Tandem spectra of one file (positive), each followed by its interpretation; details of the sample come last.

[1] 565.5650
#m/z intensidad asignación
282.2787 999 C18H36NO+
310.3113 777 C20H40NO+
565.5621 544 C36H73N2O2+ (precursor)
283.2840 222
563.3830 217
281.2989 157
327.3456 149
311.3032 144 C19H39N2O+
562.3386 125
100.0881 105
Interpretation: Best ion formula, uncertain: C36H73N2O2+. It comes off at 530 s.
Structure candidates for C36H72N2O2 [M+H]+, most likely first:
N-[2-(hexadecanoylamino)ethyl]octadecanamide, CCCCCCCCCCCCCCCCCC(=O)NCCNC(=O)CCCCCCCCCCCCCCC, p=0.19
N-[4-(hexadecanoylamino)butyl]hexadecanamide, CCCCCCCCCCCCCCCC(=O)NCCCCNC(=O)CCCCCCCCCCCCCCC, p=0.04
other, p=0.77

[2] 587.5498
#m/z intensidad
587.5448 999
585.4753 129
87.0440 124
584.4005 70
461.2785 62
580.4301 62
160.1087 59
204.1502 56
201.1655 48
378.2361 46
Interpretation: Best ion formula, uncertain: C36H72N2NaO2+. Another ion of the same compound would help confirm this. It comes off at 536 s.

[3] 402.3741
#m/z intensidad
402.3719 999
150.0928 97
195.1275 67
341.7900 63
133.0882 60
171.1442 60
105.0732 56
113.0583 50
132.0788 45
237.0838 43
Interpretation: Best ion formula, uncertain: C27H48NO+. A better scan would help confirm this. It comes off at 545 s.

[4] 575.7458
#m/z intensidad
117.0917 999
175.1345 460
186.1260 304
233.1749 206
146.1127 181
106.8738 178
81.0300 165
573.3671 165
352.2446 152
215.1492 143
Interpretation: By mass alone: 117.0917 C6H13O2+. It comes off at 546 s.

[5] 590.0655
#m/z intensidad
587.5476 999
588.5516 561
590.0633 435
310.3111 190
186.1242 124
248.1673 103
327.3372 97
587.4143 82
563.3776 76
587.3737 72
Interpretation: Likely inorganic or metal-containing ion. A better scan would help confirm this. It comes off at 548 s.

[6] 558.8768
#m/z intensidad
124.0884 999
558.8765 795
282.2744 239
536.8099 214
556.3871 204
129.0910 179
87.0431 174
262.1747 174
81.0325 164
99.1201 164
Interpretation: By mass alone: 129.0910 C7H13O2+, 87.0431 C4H7O2+. It comes off at 549 s.

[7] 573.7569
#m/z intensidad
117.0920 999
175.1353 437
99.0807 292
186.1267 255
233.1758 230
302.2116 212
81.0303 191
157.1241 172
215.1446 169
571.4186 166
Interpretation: By mass alone: 99.0807 C6H11O+. It comes off at 549 s.

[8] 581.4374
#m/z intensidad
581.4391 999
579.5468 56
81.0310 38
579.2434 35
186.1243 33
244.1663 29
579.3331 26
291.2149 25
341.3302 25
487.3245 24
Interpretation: Best ion formula, uncertain: C32H62NaO7+. Another ion of the same compound would help confirm this. It comes off at 553 s.

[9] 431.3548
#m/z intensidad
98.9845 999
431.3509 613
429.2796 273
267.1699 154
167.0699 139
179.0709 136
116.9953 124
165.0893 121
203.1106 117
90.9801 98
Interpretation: Best ion formula, uncertain: C28H47O3+. A better scan would help confirm this. Much of the strong signal is not assigned to this ion. It comes off at 553 s.

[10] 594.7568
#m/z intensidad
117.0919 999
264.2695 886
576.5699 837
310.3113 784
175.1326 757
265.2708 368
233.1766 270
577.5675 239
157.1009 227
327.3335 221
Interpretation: By mass alone: 157.1009 C12H13+. It comes off at 558 s.

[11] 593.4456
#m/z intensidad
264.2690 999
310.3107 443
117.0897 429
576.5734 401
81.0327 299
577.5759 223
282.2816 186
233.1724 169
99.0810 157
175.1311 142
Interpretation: By mass alone: 99.0810 C6H11O+. It comes off at 558 s.

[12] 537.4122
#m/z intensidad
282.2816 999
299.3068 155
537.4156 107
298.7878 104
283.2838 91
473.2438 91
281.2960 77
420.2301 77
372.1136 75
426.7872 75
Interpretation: Best ion formula, uncertain: C30H58NaO6+. Another ion of the same compound would help confirm this. Much of the strong signal is not assigned to this ion. It comes off at 558 s.

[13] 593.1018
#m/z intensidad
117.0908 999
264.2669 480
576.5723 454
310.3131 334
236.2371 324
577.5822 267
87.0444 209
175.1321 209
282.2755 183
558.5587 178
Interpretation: By mass alone: 87.0444 C4H7O2+. It comes off at 559 s.

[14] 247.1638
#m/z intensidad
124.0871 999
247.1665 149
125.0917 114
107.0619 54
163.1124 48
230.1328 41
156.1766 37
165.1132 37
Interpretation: Best ion formula, uncertain: C11H23N2O4+. A better scan would help confirm this. It comes off at 562 s.

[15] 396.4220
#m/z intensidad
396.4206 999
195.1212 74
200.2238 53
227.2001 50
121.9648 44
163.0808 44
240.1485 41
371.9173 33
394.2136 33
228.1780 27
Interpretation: Best ion formula, uncertain: C26H54NO+. A better scan would help confirm this. It comes off at 563 s.

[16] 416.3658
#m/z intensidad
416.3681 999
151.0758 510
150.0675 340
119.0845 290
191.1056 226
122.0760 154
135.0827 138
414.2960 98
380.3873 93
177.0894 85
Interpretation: Mass differences fit HCl to 380.3873. By mass alone: 151.0758 C9H11O2+, 119.0845 C9H11+. It comes off at 565 s.

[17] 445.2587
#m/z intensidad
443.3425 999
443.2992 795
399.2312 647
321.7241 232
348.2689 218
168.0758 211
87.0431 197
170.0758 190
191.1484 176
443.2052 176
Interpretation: By mass alone: 168.0758 C7H10N3O2+, 87.0431 C4H7O2+. It comes off at 566 s.

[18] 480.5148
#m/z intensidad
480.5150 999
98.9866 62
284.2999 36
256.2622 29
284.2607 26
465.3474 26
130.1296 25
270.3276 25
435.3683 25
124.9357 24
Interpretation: Best ion formula, uncertain: C32H66NO+. A better scan would help confirm this. It comes off at 568 s.

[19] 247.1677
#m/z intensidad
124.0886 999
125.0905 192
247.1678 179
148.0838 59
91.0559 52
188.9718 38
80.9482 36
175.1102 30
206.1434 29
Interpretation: The ion is C12H19N6+. A better scan would help confirm this. Much of the strong signal is not assigned to this ion. It comes off at 572 s.

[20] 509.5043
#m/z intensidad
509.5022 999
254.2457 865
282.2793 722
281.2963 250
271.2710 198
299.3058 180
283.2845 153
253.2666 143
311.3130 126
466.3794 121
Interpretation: Best ion formula, uncertain: C32H65N2O2+. A better scan would help confirm this. It comes off at 581 s.

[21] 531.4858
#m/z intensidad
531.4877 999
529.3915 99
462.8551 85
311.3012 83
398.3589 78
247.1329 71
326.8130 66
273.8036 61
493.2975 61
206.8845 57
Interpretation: Best ion formula, uncertain: C32H64N2NaO2+. Another ion of the same compound would help confirm this. It comes off at 581 s.

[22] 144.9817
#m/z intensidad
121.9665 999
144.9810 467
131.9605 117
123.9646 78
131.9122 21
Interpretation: Likely inorganic or metal-containing ion. It comes off at 594 s.

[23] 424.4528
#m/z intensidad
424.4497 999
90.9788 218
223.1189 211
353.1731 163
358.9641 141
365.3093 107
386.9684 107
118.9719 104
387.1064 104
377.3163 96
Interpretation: Best ion formula, uncertain: C28H58NO+. A better scan would help confirm this. Much of the strong signal is not assigned to this ion. It comes off at 596 s.

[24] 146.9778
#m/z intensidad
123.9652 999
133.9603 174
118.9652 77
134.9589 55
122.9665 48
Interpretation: Likely inorganic or metal-containing ion. It comes off at 601 s.

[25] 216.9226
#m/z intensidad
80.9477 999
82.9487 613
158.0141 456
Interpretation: Reads as salt cluster ion (C2O2ClF3Na3+). A better scan would help confirm this. It comes off at 607 s.

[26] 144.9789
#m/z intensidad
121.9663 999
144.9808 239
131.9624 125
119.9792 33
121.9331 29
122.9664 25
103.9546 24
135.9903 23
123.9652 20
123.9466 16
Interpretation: Likely inorganic or metal-containing ion. It comes off at 616 s.

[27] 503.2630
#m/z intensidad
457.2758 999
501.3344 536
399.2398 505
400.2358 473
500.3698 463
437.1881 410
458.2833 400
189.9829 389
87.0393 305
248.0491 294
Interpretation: Best ion formula, uncertain: C26H40NaO8+. A better scan would help confirm this. It comes off at 616 s.

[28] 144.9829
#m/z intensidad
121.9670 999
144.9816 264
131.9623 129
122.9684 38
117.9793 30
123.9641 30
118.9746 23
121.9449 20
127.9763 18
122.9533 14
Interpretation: Likely inorganic or metal-containing ion. It comes off at 623 s.

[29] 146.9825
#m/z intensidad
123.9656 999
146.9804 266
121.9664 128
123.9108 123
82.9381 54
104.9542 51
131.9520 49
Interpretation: Likely inorganic or metal-containing ion. A better scan would help confirm this. It comes off at 624 s.

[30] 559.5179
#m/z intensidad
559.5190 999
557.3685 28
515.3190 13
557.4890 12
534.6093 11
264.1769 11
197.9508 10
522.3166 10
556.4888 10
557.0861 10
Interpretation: Best ion formula, uncertain: C34H68N2NaO2+. Another ion of the same compound would help confirm this. It comes off at 624 s.

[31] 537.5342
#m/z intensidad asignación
282.2792 999 C18H36NO+
537.5367 719 C34H69N2O2+ (precursor)
299.3067 236 C18H39N2O+
281.2945 194 C18H37N2+
283.2839 164
300.3102 84
254.2500 32
284.2848 23
271.2769 17
479.3212 16
Interpretation: [M+H]+ of C34H68N2O2; a weak lead is N-[2-(hexadecanoylamino)ethyl]hexadecanamide, CCCCCCCCCCCCCCCC(=O)NCCNC(=O)CCCCCCCCCCCCCCC or something close to it. It comes off at 626 s.
Structure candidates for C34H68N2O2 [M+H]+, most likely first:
N-[2-(hexadecanoylamino)ethyl]hexadecanamide, CCCCCCCCCCCCCCCC(=O)NCCNC(=O)CCCCCCCCCCCCCCC, p=0.68
other, p=0.32

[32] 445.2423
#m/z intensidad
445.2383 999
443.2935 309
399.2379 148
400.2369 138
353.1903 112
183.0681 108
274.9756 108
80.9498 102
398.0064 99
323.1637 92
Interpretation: Best ion formula, uncertain: C27H30FN4O+. A better scan would help confirm this. It comes off at 627 s.

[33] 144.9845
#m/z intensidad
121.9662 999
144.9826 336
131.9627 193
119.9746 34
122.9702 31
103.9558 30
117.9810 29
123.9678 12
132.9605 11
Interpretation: Likely inorganic or metal-containing ion. A better scan would help confirm this. It comes off at 628 s.

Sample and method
Organism: Homo sapiens
Acquired on: maXis impact HD
Preparation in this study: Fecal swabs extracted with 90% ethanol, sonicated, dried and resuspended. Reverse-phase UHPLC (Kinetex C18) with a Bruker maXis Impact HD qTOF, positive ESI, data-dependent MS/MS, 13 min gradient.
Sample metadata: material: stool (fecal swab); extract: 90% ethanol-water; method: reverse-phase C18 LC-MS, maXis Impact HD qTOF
Dataset: American Gut Phase 1 - Metabolomics
